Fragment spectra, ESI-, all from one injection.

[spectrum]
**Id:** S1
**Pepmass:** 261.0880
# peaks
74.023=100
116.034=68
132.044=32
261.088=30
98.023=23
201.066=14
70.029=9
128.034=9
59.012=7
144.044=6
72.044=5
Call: Best ion formula, uncertain: C13H13N2O4-. This spectrum alone may not be enough to confirm it. Energy setting: 27.5.

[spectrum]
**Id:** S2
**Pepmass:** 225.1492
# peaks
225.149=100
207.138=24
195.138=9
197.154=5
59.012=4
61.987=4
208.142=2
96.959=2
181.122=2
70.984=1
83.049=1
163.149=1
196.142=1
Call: Losses from the precursor: H2O to 207.138, CO to 197.154, CH2O to 195.138. Energy setting: 27.5.

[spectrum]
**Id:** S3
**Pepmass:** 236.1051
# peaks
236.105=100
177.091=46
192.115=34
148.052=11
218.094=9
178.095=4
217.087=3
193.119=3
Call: Losses from the precursor: H2O to 218.094, CO2 to 192.115. Energy setting: 27.5.

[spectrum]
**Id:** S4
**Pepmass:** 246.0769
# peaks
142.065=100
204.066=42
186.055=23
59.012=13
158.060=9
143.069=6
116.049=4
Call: Losses from the precursor: C2H2O to 204.066, C2H4O2 to 186.055. Energy setting: 27.5.

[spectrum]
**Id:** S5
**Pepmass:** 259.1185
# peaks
215.128=100 "C11H19O4-"
259.119=45 "C12H19O6- (precursor)"
115.075=33
85.065=27
113.060=14
83.049=10
197.117=9
97.064=7
216.132=7
141.055=7 "C7H9O3-"
58.005=6
59.012=6
129.055=5
111.044=4
Call: Best ion formula, uncertain: C12H19O6-. This spectrum alone may not be enough to confirm it. Energy setting: 27.5.

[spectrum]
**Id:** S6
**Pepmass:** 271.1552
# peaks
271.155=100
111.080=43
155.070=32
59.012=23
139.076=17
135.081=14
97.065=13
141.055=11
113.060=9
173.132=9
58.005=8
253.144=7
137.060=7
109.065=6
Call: Losses from the precursor: H2O to 253.144. Energy setting: 27.5.

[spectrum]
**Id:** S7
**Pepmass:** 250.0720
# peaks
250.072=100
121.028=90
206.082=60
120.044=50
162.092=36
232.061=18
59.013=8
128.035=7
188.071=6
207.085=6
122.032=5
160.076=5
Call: Likely formula C12H13NO5 ([M-H]-, ion C12H12NO5-). Energy setting: 27.5.

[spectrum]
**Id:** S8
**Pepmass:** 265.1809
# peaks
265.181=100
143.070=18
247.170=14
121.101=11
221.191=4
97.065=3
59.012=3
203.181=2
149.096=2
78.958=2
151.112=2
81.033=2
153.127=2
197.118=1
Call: Losses from the precursor: H2O to 247.170, CO2 to 221.191. Energy setting: 27.5.

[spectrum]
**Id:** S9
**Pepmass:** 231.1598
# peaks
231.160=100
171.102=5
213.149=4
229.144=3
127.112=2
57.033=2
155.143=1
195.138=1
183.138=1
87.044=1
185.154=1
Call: Losses from the precursor: H2O to 213.149, 2 H2O to 195.138, CH2O2 to 185.154. Energy setting: 27.5.

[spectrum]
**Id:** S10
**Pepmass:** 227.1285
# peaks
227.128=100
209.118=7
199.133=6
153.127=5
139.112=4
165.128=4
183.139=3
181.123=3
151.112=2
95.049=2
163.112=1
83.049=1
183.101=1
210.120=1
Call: Losses from the precursor: H2O to 209.118, CO to 199.133, CO2 to 183.139, C2H2O3 to 153.127. Energy setting: 27.5.

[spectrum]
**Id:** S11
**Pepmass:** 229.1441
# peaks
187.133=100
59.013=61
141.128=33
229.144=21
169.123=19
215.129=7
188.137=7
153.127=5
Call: Losses from the precursor: C2H2O to 187.133, C2H4O2 to 169.123. Energy setting: 27.5.

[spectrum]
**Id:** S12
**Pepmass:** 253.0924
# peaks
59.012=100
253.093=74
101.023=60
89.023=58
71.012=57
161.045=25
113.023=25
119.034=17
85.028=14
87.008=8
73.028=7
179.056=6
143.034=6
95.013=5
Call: Best ion formula, uncertain: C9H17O8-. This spectrum alone may not be enough to confirm it. Energy setting: 27.5.

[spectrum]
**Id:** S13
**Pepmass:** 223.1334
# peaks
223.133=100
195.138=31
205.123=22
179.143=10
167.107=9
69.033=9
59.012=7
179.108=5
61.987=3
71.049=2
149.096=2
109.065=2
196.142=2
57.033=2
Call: Losses from the precursor: H2O to 205.123, CO to 195.138, CO2 to 179.143. Energy setting: 27.5.

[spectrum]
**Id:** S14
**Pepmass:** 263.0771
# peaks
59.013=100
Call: Likely formula C10H16O8 ([M-H]-, ion C10H15O8-). Energy setting: 27.5.

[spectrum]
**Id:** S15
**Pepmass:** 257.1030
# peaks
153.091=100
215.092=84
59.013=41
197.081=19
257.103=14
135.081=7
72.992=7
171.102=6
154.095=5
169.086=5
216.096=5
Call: Best ion formula, uncertain: C12H17O6-. This spectrum alone may not be enough to confirm it. Energy setting: 27.5.

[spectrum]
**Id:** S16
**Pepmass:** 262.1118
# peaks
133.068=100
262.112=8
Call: Best ion formula, uncertain: C11H20NO4S-. This spectrum alone may not be enough to confirm it. Energy setting: 27.5.

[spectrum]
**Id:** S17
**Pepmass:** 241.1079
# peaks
197.118=100 "C11H17O3-"
241.108=66 "C12H17O5- (precursor)"
198.121=7
179.107=7 "C11H15O2-"
148.052=6
96.959=4
Call: Best ion formula, uncertain: C12H17O5-. This spectrum alone may not be enough to confirm it. Energy setting: 27.5.

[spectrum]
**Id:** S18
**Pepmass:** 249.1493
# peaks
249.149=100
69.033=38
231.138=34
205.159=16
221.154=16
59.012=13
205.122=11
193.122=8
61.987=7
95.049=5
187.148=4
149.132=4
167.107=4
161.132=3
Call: Best ion formula, uncertain: C15H21O3-. This spectrum alone may not be enough to confirm it. Energy setting: 27.5.

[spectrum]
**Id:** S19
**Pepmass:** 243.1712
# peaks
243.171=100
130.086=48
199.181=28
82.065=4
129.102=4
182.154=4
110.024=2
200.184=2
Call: Best ion formula, uncertain: C12H23N2O3-. This spectrum alone may not be enough to confirm it. Energy setting: 27.5.

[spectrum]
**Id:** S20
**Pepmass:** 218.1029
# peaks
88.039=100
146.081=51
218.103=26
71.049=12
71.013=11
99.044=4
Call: [M-H]- of C9H17NO5: pantothenic acid, CC(C)(CO)C(O)C(=O)NCCC(=O)O. Energy setting: 27.5.

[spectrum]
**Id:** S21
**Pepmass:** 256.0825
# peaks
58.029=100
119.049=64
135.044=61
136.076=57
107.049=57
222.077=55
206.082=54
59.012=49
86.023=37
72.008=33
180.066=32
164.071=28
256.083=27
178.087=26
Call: Likely formula C11H15NO6 ([M-H]-, ion C11H14NO6-). Energy setting: 27.5.

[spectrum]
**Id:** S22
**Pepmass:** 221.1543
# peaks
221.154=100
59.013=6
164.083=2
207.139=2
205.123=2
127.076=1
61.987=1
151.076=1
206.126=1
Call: Best ion formula, uncertain: C14H21O2-. This spectrum alone may not be enough to confirm it. Energy setting: 27.5.

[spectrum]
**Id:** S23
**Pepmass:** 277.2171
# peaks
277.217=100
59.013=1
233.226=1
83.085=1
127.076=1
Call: Composition C18H29O2-; not identified further. Energy setting: 27.5.

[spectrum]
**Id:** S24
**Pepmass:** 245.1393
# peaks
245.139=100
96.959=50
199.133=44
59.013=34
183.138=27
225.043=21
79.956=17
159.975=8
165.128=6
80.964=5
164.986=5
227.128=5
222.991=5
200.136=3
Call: Composition C12H21O5-; not identified further. Energy setting: 27.5.

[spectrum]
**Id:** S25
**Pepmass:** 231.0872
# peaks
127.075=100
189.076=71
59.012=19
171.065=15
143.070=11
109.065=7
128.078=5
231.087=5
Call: Losses from the precursor: C2H2O to 189.076, C2H4O2 to 171.065. Energy setting: 27.5.

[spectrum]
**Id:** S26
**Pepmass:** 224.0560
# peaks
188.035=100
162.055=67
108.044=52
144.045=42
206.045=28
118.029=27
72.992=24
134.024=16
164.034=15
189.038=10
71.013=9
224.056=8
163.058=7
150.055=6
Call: Losses from the precursor: H2O to 206.045, 2 H2O to 188.035, C2H4O2 to 164.034. Energy setting: 27.5.

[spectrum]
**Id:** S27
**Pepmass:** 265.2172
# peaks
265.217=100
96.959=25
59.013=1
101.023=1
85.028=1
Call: Best ion formula, uncertain: C17H29O2-. Energy setting: 27.5.

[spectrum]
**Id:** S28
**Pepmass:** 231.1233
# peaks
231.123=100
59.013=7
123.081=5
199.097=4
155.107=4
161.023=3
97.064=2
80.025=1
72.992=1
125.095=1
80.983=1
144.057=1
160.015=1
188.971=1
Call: Best ion formula, uncertain: C11H19O5-. Energy setting: 27.5.

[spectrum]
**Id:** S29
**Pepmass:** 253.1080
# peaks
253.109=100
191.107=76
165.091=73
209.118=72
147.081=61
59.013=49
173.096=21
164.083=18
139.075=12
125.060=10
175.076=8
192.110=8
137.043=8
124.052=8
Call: Losses from the precursor: CO2 to 209.118. By mass alone: 124.052 C5H6N3O-. Energy setting: 27.5.

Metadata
Source given for the study: Portulaca oleracea
Instrument: Q Exactive
Study: Reference metabolome of Portulaca oleracea, several tissues, redundant spectra removed
